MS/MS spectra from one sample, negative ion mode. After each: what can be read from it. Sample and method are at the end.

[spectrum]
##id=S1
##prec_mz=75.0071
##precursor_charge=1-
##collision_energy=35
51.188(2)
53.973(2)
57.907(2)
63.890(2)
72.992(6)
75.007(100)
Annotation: Likely inorganic or metal-containing ion. Retention 21.5 min.

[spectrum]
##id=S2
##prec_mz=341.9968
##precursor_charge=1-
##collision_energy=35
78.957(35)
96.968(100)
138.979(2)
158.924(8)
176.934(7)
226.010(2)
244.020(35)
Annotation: Likely inorganic or metal-containing ion. Retention 11.1 min.

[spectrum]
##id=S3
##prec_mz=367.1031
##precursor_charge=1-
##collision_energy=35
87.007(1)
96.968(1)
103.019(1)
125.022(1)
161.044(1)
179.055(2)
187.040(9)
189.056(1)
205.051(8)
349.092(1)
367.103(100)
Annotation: Mass differences fit H2O to 349.092, C6H10O5 to 205.051. Formula candidates: C18H15N4O5-, score 0.54. If right, neutral C18H16N4O5, [M-H]-. Under C18H15N4O5-: fragment formulas: 349.092 C18H13N4O4-, 189.056 C11H9O3-, 187.040 C11H7O3-. Retention 9.1 min.

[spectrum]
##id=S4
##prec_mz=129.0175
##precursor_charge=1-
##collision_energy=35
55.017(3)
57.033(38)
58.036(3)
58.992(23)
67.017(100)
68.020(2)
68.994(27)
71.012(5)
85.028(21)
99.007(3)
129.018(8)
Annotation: Ion formula C5H5O4-; adduct and structure open. A better scan would help confirm this. Much of the strong signal is not assigned to this ion. Retention 5.2 min.

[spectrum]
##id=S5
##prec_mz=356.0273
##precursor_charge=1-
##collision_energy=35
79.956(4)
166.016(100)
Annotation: Formula candidates: C12H11N3O8P-, score 0.17. Retention 3.7 min.

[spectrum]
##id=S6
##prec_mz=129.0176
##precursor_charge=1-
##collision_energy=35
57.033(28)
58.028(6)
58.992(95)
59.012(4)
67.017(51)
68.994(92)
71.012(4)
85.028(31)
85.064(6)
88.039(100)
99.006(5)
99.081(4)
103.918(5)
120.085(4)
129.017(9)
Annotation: Ion formula probably C5H5O4-. This spectrum alone may not be enough to confirm it. Much of the strong signal is not assigned to this ion. The spectrum may be mixed. Retention 3.9 min.

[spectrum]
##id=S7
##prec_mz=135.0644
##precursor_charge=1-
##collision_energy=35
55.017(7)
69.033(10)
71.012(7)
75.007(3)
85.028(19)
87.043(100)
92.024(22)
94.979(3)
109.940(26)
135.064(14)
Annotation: Ion formula probably C5H11O4-. This spectrum alone may not be enough to confirm it. Much of the strong signal is not assigned to this ion. Retention 4.3 min.

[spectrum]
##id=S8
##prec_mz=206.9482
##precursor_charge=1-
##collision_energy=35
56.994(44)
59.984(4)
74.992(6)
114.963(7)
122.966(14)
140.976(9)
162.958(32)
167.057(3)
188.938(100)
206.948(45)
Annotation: Likely inorganic or metal-containing ion. Retention 18.2 min.

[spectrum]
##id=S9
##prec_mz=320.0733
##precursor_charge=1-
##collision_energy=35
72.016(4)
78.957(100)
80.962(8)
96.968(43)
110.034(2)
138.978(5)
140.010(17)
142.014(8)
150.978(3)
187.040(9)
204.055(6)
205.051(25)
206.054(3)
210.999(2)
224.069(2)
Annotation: Mass differences fit C6H12O6 to 140.010. Small ions: 142.014 C5H4NO4-. Retention 8.9 min.

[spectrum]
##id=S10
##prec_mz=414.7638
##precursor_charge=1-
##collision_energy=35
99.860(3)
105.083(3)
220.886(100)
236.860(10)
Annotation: Likely inorganic or metal-containing ion. Retention 19.6 min.

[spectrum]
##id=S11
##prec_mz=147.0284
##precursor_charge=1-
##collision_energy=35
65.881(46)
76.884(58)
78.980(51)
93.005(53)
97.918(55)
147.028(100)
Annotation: Likely inorganic or metal-containing ion. Retention 21.8 min.

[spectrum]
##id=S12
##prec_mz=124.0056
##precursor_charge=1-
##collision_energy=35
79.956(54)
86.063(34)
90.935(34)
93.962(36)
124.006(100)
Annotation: Likely inorganic or metal-containing ion. The spectrum may be mixed. Retention 25.1 min.

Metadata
Organism: Mus musculus
Acquired on: Thermo Q Exactive Orbitrap
Study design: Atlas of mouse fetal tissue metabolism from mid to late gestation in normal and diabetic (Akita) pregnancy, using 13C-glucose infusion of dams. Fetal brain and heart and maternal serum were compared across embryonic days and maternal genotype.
Material: fetal brain
Genotype: Akita diabetic dam
Time: embryonic day 18
Health: diabetic pregnancy (hyperglycemic)
Treatment: 13C-glucose infusion of dam for 3 hours
Title: Atlas of fetal metabolism during mid-to-late gestation and diabetic pregnancy!
